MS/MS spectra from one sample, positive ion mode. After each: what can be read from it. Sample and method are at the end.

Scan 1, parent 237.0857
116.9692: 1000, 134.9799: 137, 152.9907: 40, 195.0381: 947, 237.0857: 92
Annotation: Reads as calcium adduct ion (CaC8H21O3S+). Estimated probability 0.93. tR 2932 s.

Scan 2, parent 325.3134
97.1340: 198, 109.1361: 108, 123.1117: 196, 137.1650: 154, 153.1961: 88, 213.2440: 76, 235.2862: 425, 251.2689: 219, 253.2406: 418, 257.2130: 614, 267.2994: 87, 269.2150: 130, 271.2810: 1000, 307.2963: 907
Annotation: Ion formula C21H41O2+; adduct and structure open. This scan alone may not settle the call. Some main peaks are unassigned, so the spectrum may be mixed. tR 2916 s.

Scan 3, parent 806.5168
241.1901: 102 [C11H26N2NaO2+], 370.2031: 557, 371.1605: 40, 535.5848: 61, 588.4330: 1000, 589.4486: 141
Annotation: Likely formula C48H69N3O6 ([M+Na]+, ion C48H69N3NaO6+). Likely class: Benzene and substituted derivatives. This scan alone may not settle the call. Estimated probability 0.75. tR 2922 s.
Ranked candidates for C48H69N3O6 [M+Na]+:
  Irganox 3114, CC(C)(C)c1cc(Cn2c(=O)n(Cc3cc(C(C)(C)C)c(O)c(C(C)(C)C)c3)c(=O)n(Cc3cc(C(C)(C)C)c(O)c(C(C)(C)C)c3)c2=O)cc(C(C)(C)C)c1O 0.30
  not listed 0.70

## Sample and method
Organism or sample type: Mus musculus
Instrument: LTQ Orbitrap Velos
Preparation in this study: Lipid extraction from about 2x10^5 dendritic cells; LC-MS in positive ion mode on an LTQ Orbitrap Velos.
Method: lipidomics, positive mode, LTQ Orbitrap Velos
Material: dendritic cells
Treatment: mock inoculum
Time: 8 h
Data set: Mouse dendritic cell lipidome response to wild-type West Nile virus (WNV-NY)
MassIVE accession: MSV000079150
